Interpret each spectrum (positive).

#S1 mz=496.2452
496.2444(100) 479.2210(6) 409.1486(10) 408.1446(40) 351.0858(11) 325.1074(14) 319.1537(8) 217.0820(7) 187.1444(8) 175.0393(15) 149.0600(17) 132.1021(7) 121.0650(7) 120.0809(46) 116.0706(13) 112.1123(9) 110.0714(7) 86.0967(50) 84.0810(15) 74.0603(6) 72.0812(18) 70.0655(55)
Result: Ion formula probably C27H34N3O6+. tR 2.5 min.
Annotated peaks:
m/z 70.0655 C4H8N+
m/z 72.0812 C4H10N+
m/z 74.0603 C3H8NO+
m/z 84.0810 C5H10N+
m/z 86.0967 C5H12N+
m/z 110.0714 C5H8N3+
m/z 112.1123 C7H14N+
m/z 116.0706 C5H10NO2+
m/z 120.0809 C8H10N+
m/z 121.0650 C8H9O+
m/z 132.1021 C6H14NO2+
m/z 149.0600 C9H9O2+
m/z 175.0393 C10H7O3+
m/z 187.1444 C9H19N2O2+
m/z 217.0820 C8H13N2O5+
m/z 319.1537 C18H23O5+ loss of C9H11N3O
m/z 325.1074 C19H17O5+ loss of C8H17N3O
m/z 351.0858 C20H15O6+ loss of C7H19N3
m/z 408.1446 C23H22NO6+ loss of C4H12N2
m/z 479.2210 C27H31N2O6+ loss of NH3
m/z 496.2444 C27H34N3O6+ (precursor)
Chance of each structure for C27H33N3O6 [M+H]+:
COc1c2ccc(c1OC)Oc1cc(ccc1O)C=CC(=O)NCCCNCCCCNC(=O)C=C2, p=0.09
COc1cc2cc(OC)c1C=CC(=O)NCCCCNCCCNC(=O)C=Cc1ccc(O)c(c1)O2, p=0.05
COc1cc2ccc1Oc1cc(cc(OC)c1O)C=CC(=O)NCCCCNCCCNC(=O)C=C2 (in silico), p=0.04
other, p=0.82

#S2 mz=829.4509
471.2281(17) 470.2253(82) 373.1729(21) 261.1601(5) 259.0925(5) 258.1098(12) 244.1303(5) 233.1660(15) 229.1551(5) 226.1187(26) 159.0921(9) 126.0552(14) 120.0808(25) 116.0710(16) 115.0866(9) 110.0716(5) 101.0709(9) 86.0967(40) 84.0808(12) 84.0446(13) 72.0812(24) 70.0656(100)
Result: Small ions: 159.0921 C10H11N2+, 120.0808 C8H10N+, 116.0710 C5H10NO2+, 115.0866 C5H11N2O+, 101.0709 C4H9N2O+, 86.0967 C5H12N+, 84.0808 C5H10N+, 84.0446 C4H6NO+, 72.0812 C4H10N+, 70.0656 C4H8N+. tR 2.5 min.

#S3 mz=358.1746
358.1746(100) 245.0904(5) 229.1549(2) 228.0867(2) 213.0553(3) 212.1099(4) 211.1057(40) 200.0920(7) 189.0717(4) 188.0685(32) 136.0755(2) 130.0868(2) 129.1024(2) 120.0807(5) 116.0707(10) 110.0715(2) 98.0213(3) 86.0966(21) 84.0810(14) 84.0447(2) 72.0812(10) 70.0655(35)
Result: Ion formula probably C17H25N3NaO4+. tR 2.5 min.
Annotated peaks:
m/z 70.0655 C4H8N+
m/z 72.0812 C4H10N+
m/z 84.0447 C4H6NO+
m/z 84.0810 C5H10N+
m/z 86.0966 C5H12N+
m/z 98.0213 C2H5NNaO2+
m/z 110.0715 C5H8N3+
m/z 116.0707 C5H10NO2+
m/z 120.0807 C8H10N+
m/z 129.1024 C6H13N2O+
m/z 130.0868 C6H12NO2+
m/z 136.0755 C8H10NO+
m/z 188.0685 C9H11NNaO2+ loss of C8H14N2O2
m/z 200.0920 C9H14NO4+ loss of C8H11N2Na
m/z 211.1057 C8H16N2NaO3+ loss of C9H9NO
m/z 229.1549 C11H21N2O3+ loss of C6H4NNaO
m/z 245.0904 C11H14N2NaO3+ loss of C6H11NO
m/z 358.1746 C17H25N3NaO4+ (precursor)

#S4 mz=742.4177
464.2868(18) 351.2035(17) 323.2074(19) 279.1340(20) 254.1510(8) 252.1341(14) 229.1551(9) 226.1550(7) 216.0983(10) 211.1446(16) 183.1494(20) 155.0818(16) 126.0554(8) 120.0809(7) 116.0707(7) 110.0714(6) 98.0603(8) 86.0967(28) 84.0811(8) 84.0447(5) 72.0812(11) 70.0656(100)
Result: Small ions: 155.0818 C7H11N2O2+, 126.0554 C6H8NO2+, 120.0809 C8H10N+, 116.0707 C5H10NO2+, 98.0603 C5H8NO+, 86.0967 C5H12N+, 84.0811 C5H10N+, 72.0812 C4H10N+, 70.0656 C4H8N+. tR 2.5 min.

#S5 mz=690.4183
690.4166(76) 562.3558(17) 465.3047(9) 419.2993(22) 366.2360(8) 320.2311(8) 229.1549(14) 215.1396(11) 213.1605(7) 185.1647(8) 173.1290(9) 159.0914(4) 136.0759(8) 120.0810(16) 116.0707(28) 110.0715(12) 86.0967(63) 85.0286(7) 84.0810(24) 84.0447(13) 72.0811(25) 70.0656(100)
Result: Likely formula C32H57N7O8 ([M+Na]+, ion C32H57N7NaO8+). This ion alone may not settle the call. tR 2.5 min.
Annotated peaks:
m/z 70.0656 C4H8N+
m/z 72.0811 C4H10N+
m/z 84.0447 C4H6NO+
m/z 84.0810 C5H10N+
m/z 85.0286 C4H5O2+
m/z 86.0967 C5H12N+
m/z 110.0715 C5H8N3+
m/z 116.0707 C5H10NO2+
m/z 120.0810 C8H10N+
m/z 136.0759 C8H10NO+
m/z 159.0914 C10H11N2+
m/z 173.1290 C8H17N2O2+
m/z 185.1647 C10H21N2O+
m/z 215.1396 C10H19N2O3+
m/z 229.1549 C11H21N2O3+
m/z 690.4166 C32H57N7NaO8+ (precursor)

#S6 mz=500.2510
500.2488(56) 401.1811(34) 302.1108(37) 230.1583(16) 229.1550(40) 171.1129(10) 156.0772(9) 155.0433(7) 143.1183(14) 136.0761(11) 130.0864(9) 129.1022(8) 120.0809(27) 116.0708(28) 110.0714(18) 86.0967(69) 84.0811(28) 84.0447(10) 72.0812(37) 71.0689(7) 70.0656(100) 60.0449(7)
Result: Ion formula probably C23H35N5NaO6+. This ion alone may not settle the call. tR 2.5 min.
Annotated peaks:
m/z 60.0449 C2H6NO+
m/z 70.0656 C4H8N+
m/z 72.0812 C4H10N+
m/z 84.0447 C4H6NO+
m/z 84.0811 C5H10N+
m/z 86.0967 C5H12N+
m/z 110.0714 C5H8N3+
m/z 116.0708 C5H10NO2+
m/z 120.0809 C8H10N+
m/z 129.1022 C6H13N2O+
m/z 130.0864 C6H12NO2+
m/z 136.0761 C8H10NO+
m/z 143.1183 C7H15N2O+
m/z 155.0433 C4H8N2NaO3+
m/z 156.0772 C6H10N3O2+
m/z 171.1129 C8H15N2O2+
m/z 229.1550 C11H21N2O3+
m/z 500.2488 C23H35N5NaO6+ (precursor)

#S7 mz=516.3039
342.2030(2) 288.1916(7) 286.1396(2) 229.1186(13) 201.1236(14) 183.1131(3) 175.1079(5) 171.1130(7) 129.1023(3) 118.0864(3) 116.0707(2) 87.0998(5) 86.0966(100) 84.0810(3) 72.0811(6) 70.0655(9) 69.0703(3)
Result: Likely formula C23H41N5O8 ([M+H]+, ion C23H42N5O8+). A better scan would help confirm this. tR 2.5 min.
Annotated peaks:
m/z 70.0655 C4H8N+
m/z 72.0811 C4H10N+
m/z 86.0966 C5H12N+
m/z 171.1130 C8H15N2O2+
m/z 175.1079 C7H15N2O3+
m/z 201.1236 C9H17N2O3+
m/z 229.1186 C10H17N2O4+
m/z 288.1916 C13H26N3O4+

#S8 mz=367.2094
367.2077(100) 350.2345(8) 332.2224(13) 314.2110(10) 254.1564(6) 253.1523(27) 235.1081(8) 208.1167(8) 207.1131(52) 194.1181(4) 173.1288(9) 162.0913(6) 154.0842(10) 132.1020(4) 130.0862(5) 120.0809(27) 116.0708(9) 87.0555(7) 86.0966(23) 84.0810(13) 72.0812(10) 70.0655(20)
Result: Small ions: 120.0809 C8H10N+, 116.0708 C5H10NO2+, 87.0555 C3H7N2O+, 86.0966 C5H12N+, 84.0810 C5H10N+, 72.0812 C4H10N+, 70.0655 C4H8N+. tR 2.5 min.

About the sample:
Organism: Mus musculus
Mass spectrometer: QExactive
Study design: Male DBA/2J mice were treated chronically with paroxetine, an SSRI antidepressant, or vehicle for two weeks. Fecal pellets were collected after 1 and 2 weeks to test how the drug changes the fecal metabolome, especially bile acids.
This injection: material: feces; strain: DBA/2J; time: 2 weeks
Project: Mouse Paroxetine administration
Repository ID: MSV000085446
